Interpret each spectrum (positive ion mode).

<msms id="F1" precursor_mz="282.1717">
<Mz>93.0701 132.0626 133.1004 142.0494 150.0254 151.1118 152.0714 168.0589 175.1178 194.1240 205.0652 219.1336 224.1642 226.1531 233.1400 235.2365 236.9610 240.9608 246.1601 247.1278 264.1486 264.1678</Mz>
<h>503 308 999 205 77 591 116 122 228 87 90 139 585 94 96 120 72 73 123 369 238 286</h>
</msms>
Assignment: Ranked ion formulas (unconfirmed): C15H24NO4+ 0.50. If C15H24NO4+: fragment formulas: 151.1118 C10H15O+, 133.1004 C10H13+. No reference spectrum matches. Elutes at 936 s.

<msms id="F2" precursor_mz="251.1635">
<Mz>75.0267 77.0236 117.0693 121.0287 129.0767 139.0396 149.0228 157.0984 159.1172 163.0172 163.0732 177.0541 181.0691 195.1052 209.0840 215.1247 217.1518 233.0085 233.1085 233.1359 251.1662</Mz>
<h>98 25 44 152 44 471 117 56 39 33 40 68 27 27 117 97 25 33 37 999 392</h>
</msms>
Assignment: Likely formula C15H22O3 ([M+H]+, ion C15H23O3+). Elutes at 914 s.

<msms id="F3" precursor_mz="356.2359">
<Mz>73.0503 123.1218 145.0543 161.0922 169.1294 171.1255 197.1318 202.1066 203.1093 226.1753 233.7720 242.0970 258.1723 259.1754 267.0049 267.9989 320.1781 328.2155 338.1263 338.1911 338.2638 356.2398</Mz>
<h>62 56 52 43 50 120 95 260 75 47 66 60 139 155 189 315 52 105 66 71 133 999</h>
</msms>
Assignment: No confident formula. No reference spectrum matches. Elutes at 927 s.

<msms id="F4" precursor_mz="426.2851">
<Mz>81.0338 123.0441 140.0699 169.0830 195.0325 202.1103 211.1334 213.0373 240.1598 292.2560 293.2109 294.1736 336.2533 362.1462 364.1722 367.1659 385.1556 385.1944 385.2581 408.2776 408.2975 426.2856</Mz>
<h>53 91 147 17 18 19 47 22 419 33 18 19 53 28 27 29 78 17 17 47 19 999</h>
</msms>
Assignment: Ranked ion formulas (unconfirmed): C23H40NO6+ 0.88. Top candidate: [M+H]+ of C23H39NO6. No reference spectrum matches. Elutes at 952 s.

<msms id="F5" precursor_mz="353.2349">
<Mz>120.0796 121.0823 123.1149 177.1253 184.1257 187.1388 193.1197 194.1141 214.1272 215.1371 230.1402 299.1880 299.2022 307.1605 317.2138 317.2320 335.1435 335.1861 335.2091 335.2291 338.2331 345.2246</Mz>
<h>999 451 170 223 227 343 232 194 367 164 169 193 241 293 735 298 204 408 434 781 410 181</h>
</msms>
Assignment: Neutral losses: 2 H2O to 317.2138, 3 H2O to 299.2022. No confident formula. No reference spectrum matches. Elutes at 941 s.

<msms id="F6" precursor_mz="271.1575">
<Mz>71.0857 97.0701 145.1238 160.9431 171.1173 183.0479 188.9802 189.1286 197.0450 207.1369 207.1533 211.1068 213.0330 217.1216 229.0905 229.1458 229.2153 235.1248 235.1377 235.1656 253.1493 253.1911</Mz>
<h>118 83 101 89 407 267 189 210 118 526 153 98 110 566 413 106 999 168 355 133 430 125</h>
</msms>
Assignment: Neutral losses: 2 H2O to 235.1377, C2H2O to 229.1458. Small ions: 145.1238 C8H17O2+, 71.0857 C5H11+. No confident formula. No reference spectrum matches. Elutes at 932 s.

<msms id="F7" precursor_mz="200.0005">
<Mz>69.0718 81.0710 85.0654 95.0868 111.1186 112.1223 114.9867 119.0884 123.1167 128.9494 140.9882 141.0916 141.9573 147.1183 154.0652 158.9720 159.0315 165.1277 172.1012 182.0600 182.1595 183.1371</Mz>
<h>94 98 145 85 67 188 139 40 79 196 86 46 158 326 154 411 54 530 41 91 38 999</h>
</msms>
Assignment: No confident formula. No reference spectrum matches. Elutes at 916 s.

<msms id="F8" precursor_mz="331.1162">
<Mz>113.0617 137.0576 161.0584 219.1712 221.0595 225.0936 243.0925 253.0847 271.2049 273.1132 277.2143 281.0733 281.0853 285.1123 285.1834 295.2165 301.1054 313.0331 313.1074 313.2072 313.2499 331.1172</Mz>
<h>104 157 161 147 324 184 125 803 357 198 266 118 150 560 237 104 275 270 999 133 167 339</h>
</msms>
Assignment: Neutral losses: H2O to 313.1074, CH2O to 301.1054, CH2O2 to 285.1123. Ranked ion formulas (unconfirmed): C16H20NaO6+ 0.44; C16H18F3O4+ 0.12. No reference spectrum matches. Elutes at 926 s.

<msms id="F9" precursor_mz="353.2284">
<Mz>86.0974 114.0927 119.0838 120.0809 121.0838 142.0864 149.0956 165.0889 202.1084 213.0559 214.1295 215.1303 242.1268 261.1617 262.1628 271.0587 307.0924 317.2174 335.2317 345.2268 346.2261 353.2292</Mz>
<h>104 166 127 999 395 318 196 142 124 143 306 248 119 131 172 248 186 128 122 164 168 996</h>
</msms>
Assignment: Small ions: 120.0809 C8H10N+, 114.0927 C6H12NO+, 86.0974 C5H12N+. Often a marker: 120.0809 (phenylalanine immonium); isomers are possible. No confident formula. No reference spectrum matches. Elutes at 945 s.

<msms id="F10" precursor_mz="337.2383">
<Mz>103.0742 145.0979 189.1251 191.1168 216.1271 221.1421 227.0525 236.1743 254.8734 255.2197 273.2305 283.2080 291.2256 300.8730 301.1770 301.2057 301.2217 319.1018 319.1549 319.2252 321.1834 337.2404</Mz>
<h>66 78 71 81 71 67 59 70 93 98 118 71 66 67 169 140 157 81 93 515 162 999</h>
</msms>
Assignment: Neutral losses: 3 H2O to 283.2080. Main product ions: 319.2252 C20H31O3+, 283.2080 C20H27O+. Composition C20H33O4+; not identified further. Elutes at 941 s.

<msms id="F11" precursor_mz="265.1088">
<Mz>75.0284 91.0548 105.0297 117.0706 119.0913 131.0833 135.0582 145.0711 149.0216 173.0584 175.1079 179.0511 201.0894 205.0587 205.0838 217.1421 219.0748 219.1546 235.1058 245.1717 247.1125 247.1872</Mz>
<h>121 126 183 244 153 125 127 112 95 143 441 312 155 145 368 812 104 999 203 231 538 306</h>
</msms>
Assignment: Small ions: 117.0706 C9H9+, 91.0548 C7H7+. No confident formula. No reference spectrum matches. Elutes at 944 s.

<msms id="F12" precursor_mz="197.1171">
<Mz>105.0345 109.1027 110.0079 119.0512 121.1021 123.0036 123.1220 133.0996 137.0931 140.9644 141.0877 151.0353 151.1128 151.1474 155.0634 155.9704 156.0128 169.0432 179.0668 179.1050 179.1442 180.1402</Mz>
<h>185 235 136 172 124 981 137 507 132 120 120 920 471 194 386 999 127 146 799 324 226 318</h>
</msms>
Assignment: Tentative composition C11H17O3+. Elutes at 931 s.

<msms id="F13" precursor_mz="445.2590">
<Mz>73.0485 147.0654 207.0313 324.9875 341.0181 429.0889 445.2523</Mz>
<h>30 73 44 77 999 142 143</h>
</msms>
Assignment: Likely siloxane background ion. Confidence 0.95. Elutes at 922 s.

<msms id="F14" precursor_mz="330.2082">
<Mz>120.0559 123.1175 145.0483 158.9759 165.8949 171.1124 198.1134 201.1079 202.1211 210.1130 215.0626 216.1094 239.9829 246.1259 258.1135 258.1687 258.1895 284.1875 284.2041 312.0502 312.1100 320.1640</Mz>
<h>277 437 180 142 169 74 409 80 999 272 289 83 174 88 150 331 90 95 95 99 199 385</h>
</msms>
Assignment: Peaks explained: 258.1135 C15H16NO3+, 210.1130 C11H16NO3+, 198.1134 C10H16NO3+, 123.1175 C9H15+. Likely formula C20H27NO3 ([M+H]+, ion C20H28NO3+). Elutes at 914 s.

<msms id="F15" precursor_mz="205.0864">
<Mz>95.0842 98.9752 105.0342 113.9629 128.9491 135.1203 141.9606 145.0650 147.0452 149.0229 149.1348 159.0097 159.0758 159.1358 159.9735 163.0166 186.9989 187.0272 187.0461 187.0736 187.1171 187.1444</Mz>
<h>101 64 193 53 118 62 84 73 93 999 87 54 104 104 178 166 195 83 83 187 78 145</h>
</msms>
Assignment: Neutral losses: C4H8 to 149.0229. Assigned ions: 149.0229 C8H5O3+, 147.0452 C9H7O2+, 105.0342 C7H5O+. Likely formula C12H12O3 ([M+H]+, ion C12H13O3+). Elutes at 911 s.

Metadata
Sample origin: Aspergillus sydowii
MS platform: TripleTOF 5600
Treatment: 5.13 M NaCl
Strain: EXF-12860
Material: culture supernatant
Method: TripleTOF 5600+ positive, Phenyl-Hexyl nanoLC
Time: 4 days
Study: Untargeted Metabolomics of cell-free extracts from Aspergillus sydowii grown under low- and high-salt conditions
Repository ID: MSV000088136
